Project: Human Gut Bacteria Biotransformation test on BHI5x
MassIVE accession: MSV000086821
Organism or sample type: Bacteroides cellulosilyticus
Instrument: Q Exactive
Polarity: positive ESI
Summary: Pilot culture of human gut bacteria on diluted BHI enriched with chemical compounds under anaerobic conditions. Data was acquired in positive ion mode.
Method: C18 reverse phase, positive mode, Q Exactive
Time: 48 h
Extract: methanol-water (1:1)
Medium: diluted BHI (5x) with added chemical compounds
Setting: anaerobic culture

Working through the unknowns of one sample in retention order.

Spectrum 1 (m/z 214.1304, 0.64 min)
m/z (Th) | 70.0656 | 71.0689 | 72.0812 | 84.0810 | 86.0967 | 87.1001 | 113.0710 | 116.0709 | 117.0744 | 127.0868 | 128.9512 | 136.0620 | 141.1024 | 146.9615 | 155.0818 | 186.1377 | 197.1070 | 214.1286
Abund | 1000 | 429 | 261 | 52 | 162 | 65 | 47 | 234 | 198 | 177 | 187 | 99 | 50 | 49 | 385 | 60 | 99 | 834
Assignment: Formula: undetermined. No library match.

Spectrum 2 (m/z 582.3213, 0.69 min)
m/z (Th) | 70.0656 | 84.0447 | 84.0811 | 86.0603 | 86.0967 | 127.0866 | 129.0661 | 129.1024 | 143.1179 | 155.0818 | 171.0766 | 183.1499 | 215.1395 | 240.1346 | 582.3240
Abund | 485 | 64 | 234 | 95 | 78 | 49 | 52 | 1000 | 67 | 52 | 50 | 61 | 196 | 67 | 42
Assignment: Ranked ion formulas (unconfirmed): C29H48N3O7S+ (92% of fragment height). Assuming C29H48N3O7S+: fragment formulas: 240.1346 C11H18N3O3+, 215.1395 C10H19N2O3+, 183.1499 C10H19N2O+, 171.0766 C7H11N2O3+, 155.0818 C7H11N2O2+, 143.1179 C7H15N2O+, 129.1024 C6H13N2O+, 129.0661 C5H9N2O2+, 127.0866 C6H11N2O+, 86.0967 C5H12N+, 86.0603 C4H8NO+, 84.0811 C5H10N+, 84.0447 C4H6NO+, 70.0656 C4H8N+. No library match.

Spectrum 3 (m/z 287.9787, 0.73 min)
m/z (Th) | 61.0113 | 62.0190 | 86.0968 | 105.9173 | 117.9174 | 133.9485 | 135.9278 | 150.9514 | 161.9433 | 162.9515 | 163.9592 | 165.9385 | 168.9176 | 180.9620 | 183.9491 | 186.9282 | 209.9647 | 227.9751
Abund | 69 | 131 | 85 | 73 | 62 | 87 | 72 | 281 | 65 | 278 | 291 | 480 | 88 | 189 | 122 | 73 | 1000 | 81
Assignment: Reads as inorganic or metal-containing ion.

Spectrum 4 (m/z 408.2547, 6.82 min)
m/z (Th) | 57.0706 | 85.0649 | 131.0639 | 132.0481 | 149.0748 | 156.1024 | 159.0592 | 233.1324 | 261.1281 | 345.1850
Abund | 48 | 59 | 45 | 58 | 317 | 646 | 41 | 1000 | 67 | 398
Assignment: Ranked ion formulas (unconfirmed): C26H34NO3+ (58% of fragment height). If right, neutral C26H33NO3, [M+H]+. Assuming C26H34NO3+: assigned ions: 345.1850 C24H25O2+, 261.1281 C19H17O+, 233.1324 C18H17+, 156.1024 C8H14NO2+, 85.0649 C5H9O+, 57.0706 C4H9+. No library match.

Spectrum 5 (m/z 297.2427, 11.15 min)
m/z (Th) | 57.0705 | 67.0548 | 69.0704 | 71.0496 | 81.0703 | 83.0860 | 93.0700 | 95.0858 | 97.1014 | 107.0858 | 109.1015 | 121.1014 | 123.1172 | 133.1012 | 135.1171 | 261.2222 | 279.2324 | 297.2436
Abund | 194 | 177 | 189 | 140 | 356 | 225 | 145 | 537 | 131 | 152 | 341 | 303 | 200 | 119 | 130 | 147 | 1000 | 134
assignment | C4H9+ | C5H7+ | C5H9+ | C4H7O+ | C6H9+ | C6H11+ | C7H9+ | C7H11+ | C7H13+ | C8H11+ | C8H13+ | C9H13+ | C9H15+ | C10H13+ | C10H15+ | C18H29O+ loss of 2 H2O | C18H31O2+ loss of H2O | C18H33O3+ precursor
Assignment: Tentatively the lipid FA 18:2;O (C18H32O3, [M+H]+).

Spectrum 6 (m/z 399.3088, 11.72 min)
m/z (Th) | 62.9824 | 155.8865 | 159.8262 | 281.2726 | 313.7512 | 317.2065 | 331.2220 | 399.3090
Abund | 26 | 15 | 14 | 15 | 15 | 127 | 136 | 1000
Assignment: Composition C21H44NaO5+; not identified further. This ion alone may not settle the call.

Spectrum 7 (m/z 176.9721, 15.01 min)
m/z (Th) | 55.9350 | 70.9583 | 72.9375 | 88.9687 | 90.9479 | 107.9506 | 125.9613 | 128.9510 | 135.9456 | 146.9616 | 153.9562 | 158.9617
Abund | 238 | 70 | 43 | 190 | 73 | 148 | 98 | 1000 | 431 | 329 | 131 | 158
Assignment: Reads as inorganic or metal-containing ion.
